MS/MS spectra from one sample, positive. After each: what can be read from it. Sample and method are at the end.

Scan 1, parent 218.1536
high (>30%) | 171.105 [C12H13N+•], 200.144 [C14H18N+ (H2O lost)]
mid (10-30%) | 111.044, 131.087, 155.070, 172.112 [C12H14N+ (C2H6O lost)], 173.081, 187.112 [C13H15O+ (CH5N lost)], 201.149, 218.154 [C14H20NO+ precursor]
low (<10%) | 83.050
Annotation: Tentatively 1-(2,3-dihydro-1H-inden-5-yl)-2-(methylamino)butan-1-one, CCC(NC)C(=O)c1ccc2c(c1)CCC2 or a related isomer (C14H19NO, [M+H]+). Estimated probability 0.51. Energy setting: 35.
Chance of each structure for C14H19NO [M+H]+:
- 1-(2,3-dihydro-1H-inden-5-yl)-2-(methylamino)butan-1-one, CCC(NC)C(=O)c1ccc2c(c1)CCC2: 0.41
- 1-(2,3-dihydro-1H-inden-5-yl)-2-(ethylamino)propan-1-one, CCNC(C)C(=O)c1ccc2c(c1)CCC2: 0.03
- none of these: 0.56

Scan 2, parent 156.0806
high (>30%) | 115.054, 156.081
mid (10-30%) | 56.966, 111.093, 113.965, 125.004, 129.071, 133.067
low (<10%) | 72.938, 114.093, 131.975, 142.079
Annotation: Best ion formula, uncertain: C11H10N+. Energy setting: 35.

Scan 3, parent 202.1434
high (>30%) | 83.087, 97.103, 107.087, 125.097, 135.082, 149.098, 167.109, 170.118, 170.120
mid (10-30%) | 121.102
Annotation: Best ion formula, uncertain: C10H20NO3+. This spectrum alone may not be enough to confirm it. Energy setting: 35.

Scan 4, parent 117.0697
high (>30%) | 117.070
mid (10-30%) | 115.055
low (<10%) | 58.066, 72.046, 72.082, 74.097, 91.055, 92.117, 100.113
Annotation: Composition C9H9+; not identified further. Energy setting: 35.

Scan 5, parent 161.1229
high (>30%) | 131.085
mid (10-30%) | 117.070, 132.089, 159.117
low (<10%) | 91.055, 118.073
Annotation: No confident formula. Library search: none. Energy setting: 35.

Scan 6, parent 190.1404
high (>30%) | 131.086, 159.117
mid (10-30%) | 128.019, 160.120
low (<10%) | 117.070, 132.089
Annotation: No confident formula. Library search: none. Energy setting: 35.

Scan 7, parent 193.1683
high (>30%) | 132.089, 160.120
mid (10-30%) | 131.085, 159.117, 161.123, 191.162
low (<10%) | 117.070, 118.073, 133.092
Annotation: No confident formula. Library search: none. Energy setting: 35.

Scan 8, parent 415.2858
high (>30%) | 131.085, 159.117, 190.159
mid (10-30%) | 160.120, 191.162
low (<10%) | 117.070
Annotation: Fragments with one fitting formula: 159.117 C12H15+, 131.085 C10H11+, 117.070 C9H9+. Ranked ion formulas (unconfirmed): C27H35N4+ 0.14. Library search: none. Energy setting: 35.

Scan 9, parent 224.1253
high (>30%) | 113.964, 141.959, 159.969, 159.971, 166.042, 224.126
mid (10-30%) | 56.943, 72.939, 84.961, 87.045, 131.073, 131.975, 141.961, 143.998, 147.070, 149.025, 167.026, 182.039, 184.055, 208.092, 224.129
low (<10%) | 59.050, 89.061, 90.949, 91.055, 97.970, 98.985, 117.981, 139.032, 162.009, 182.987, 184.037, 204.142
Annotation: Reads as inorganic or metal-containing ion. Estimated probability 0.80. Energy setting: 35.

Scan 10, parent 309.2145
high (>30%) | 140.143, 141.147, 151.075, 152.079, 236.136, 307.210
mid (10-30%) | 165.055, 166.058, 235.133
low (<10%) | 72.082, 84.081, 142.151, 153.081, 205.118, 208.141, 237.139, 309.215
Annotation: Fragments with one fitting formula: 140.143 C9H18N+. No confident formula. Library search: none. Energy setting: 35.

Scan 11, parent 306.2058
high (>30%) | 140.143 [C9H18N+], 151.075 [C9H11O2+], 235.133 [C14H19O3+ (C4H9N lost)], 306.206 [C18H28NO3+ precursor]
mid (10-30%) | 114.128 [C7H16N+], 165.055 [C9H9O3+], 165.057
low (<10%) | 72.082, 84.082, 98.986, 136.054, 141.147, 152.079, 161.062, 168.140, 204.117, 207.139 [C13H19O2+ (C5H9NO lost)], 235.137, 236.137, 236.140
Annotation: Tentatively 1-(3,4-dimethoxyphenyl)-2-pyrrolidin-1-ylhexan-1-one, CCCCC(C(=O)c1ccc(OC)c(OC)c1)N1CCCC1 (C18H27NO3, [M+H]+). Estimated probability 0.63. Energy setting: 35.
Chance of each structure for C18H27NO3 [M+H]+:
- 1-(3,4-dimethoxyphenyl)-2-pyrrolidin-1-ylhexan-1-one, CCCCC(C(=O)c1ccc(OC)c(OC)c1)N1CCCC1: 0.63
- COc1ccc(C(=O)C(CC(C)C)N2CCCC2)cc1OC (in silico): 0.03
- none of these: 0.34

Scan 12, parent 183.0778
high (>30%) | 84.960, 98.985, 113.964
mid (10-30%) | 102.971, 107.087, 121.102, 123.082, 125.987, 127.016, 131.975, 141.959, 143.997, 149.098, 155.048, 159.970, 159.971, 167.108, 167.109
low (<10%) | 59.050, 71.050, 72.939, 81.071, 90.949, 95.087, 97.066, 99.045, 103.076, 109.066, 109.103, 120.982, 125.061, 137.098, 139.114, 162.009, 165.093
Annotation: Composition C6H16O4P+; not identified further. Some main peaks are unassigned, so the spectrum may be mixed. Energy setting: 35.

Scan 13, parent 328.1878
high (>30%) | 98.985, 328.188 [C18H27NNaO3+ precursor]
mid (10-30%) | 174.992
low (<10%) | 90.978 [C3NaO2+]
Annotation: Tentatively 1-(3,4-dimethoxyphenyl)-2-pyrrolidin-1-ylhexan-1-one, CCCCC(C(=O)c1ccc(OC)c(OC)c1)N1CCCC1 (C18H27NO3, [M+Na]+). Another ion of the same compound would help confirm this. Estimated probability 0.59. Energy setting: 35.

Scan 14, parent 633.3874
high (>30%) | 328.189 [C18H27NNaO3+]
mid (10-30%) | 329.192
low (<10%) | 328.134, 328.153 [C17H23NNaO4+]
Annotation: Tentatively 1-(3,4-dimethoxyphenyl)-2-pyrrolidin-1-ylhexan-1-one, CCCCC(C(=O)c1ccc(OC)c(OC)c1)N1CCCC1 (C18H27NO3, [2M+Na]+). Another ion of the same compound would help confirm this. Estimated probability 0.59. Energy setting: 35.

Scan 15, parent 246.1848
high (>30%) | 91.055 [C7H7+], 246.185 [C16H24NO+ precursor]
mid (10-30%) | 70.066 [C4H8N+], 105.034 [C7H5O+], 140.143 [C9H18N+], 175.112 [C12H15O+ (C4H9N lost)]
low (<10%) | 72.082 [C4H10N+], 84.082 [C5H10N+], 92.058, 105.070 [C8H9+], 107.050 [C7H7O+], 119.049 [C8H7O+], 141.147, 176.115, 189.115
Annotation: Tentatively alpha-PHP, CCCCC(C(=O)c1ccccc1)N1CCCC1 (C16H23NO, [M+H]+). Class: Organooxygen compounds. Estimated probability 0.64. Energy setting: 35.
Chance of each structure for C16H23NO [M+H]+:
- alpha-PHP, CCCCC(C(=O)c1ccccc1)N1CCCC1: 0.64
- 4-methyl-1-phenyl-2-pyrrolidin-1-ylpentan-1-one, CC(C)CC(C(=O)c1ccccc1)N1CCCC1: 0.04
- none of these: 0.32

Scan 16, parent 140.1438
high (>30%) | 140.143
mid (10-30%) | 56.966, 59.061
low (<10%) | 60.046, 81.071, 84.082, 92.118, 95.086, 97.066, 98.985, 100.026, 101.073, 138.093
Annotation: Precursor loses C2H7N to 95.086, C4H8 to 84.082, C3H9N to 81.071. No confident formula. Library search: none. Energy setting: 35.
